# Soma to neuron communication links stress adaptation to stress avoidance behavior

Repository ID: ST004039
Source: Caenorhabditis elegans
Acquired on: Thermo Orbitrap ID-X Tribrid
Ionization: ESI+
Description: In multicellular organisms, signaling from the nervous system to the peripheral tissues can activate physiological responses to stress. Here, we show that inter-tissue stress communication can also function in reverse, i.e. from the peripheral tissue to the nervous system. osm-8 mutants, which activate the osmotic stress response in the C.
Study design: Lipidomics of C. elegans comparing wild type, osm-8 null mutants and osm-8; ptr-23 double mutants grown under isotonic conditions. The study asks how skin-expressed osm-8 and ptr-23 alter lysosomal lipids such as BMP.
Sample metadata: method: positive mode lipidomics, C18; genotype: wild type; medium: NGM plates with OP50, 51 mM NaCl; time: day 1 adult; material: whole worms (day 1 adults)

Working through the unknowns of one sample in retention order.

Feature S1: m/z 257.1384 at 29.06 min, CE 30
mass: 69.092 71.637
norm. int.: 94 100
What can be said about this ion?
The ion is C13H21O5+. Another ion of the same compound would help confirm this. Some main peaks are unassigned, so the spectrum may be mixed. The spectrum may be mixed.

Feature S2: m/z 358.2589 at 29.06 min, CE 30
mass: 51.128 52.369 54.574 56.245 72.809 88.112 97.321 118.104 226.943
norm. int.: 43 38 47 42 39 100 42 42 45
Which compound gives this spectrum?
Tentative composition C19H36NO5+. This scan alone may not settle the call. Some main peaks are unassigned, so the spectrum may be mixed. The spectrum may be mixed.

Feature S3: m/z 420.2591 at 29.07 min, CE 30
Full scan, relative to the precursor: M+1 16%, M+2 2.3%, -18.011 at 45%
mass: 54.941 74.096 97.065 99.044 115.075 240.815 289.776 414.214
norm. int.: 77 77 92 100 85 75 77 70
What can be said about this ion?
Tentative composition C20H38NO8+. This scan alone may not settle the call.

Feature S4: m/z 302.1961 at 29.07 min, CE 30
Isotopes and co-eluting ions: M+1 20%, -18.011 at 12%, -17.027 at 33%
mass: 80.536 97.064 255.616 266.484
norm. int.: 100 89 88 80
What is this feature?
The ion is C15H28NO5+. This scan alone may not settle the call. Some main peaks are unassigned, so the spectrum may be mixed.

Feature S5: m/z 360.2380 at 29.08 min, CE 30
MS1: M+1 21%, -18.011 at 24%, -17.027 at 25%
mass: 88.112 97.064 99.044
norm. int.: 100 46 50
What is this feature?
Assigned ions: 99.044 C5H7O2+, 97.064 C6H9O+, 88.112 C5H14N+. The ion is C18H34NO6+.

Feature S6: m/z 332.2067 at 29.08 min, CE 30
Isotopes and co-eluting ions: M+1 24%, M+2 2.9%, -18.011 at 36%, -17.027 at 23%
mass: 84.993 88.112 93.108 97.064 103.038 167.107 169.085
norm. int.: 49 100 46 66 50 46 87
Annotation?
Tentative composition C16H30NO6+. This scan alone may not settle the call.

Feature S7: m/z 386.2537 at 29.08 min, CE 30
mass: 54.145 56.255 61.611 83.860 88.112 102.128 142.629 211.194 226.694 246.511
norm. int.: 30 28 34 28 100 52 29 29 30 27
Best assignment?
Assigned ions: 102.128 C6H16N+, 88.112 C5H14N+. Tentative composition C20H36NO6+. Some main peaks are unassigned, so the spectrum may be mixed. The spectrum may be mixed.

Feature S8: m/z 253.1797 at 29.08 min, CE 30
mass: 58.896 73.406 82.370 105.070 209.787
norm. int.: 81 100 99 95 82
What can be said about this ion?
Tentative composition C15H25O3+. Some main peaks are unassigned, so the spectrum may be mixed. The spectrum may be mixed.

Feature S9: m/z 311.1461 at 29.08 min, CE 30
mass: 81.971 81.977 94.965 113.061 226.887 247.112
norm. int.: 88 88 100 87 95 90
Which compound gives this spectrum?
Tentative composition C14H24NaO6+. Another ion of the same compound would help confirm this. Some main peaks are unassigned, so the spectrum may be mixed. The spectrum may be mixed.

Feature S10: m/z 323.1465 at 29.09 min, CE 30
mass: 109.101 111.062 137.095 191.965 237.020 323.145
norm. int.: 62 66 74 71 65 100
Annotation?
Tentative composition C15H24NaO6+. Another ion of the same compound would help confirm this. The spectrum may be mixed.

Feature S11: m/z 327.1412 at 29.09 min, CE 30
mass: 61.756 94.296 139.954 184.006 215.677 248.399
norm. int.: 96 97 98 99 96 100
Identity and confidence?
The ion is C14H24NaO7+. Another ion of the same compound would help confirm this. Some main peaks are unassigned, so the spectrum may be mixed. The spectrum may be mixed.

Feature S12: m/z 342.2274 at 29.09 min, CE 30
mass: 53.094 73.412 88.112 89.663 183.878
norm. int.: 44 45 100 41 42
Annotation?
Tentative composition C18H32NO5+. Another ion of the same compound would help confirm this. Some main peaks are unassigned, so the spectrum may be mixed. The spectrum may be mixed.

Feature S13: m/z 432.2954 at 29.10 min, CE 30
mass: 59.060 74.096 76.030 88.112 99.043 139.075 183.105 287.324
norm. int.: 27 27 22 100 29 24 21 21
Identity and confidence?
Fragments with one fitting formula: 88.112 C5H14N+, 74.096 C4H12N+, 59.060 C2H7N2+. The spectrum may be mixed.

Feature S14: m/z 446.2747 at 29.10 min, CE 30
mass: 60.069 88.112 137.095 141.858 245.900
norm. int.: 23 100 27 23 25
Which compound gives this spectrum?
Tentative composition C22H40NO8+. This scan alone may not settle the call. The spectrum may be mixed.

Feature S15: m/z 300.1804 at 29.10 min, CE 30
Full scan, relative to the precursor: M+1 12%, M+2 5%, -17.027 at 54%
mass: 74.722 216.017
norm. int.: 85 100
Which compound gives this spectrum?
Tentative composition C15H26NO5+. This scan alone may not settle the call. Some main peaks are unassigned, so the spectrum may be mixed.

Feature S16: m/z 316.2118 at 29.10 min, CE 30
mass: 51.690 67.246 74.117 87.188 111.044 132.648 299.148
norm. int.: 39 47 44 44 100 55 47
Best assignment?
The ion is C16H30NO5+. This scan alone may not settle the call. Some main peaks are unassigned, so the spectrum may be mixed. The spectrum may be mixed.

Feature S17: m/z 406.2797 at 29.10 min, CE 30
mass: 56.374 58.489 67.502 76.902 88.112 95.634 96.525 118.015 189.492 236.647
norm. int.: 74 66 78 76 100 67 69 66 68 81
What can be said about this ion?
Tentative composition C20H40NO7+. This scan alone may not settle the call. Some main peaks are unassigned, so the spectrum may be mixed. The spectrum may be mixed.

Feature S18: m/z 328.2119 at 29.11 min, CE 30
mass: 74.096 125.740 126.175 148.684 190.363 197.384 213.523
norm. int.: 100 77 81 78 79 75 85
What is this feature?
Tentative composition C17H30NO5+. Another ion of the same compound would help confirm this. Some main peaks are unassigned, so the spectrum may be mixed. The spectrum may be mixed.

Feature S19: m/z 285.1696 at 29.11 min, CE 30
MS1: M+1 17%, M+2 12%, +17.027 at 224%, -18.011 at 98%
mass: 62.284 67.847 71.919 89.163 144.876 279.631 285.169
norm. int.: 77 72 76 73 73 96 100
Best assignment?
Tentative composition C15H25O5+. Another ion of the same compound would help confirm this. Some main peaks are unassigned, so the spectrum may be mixed.
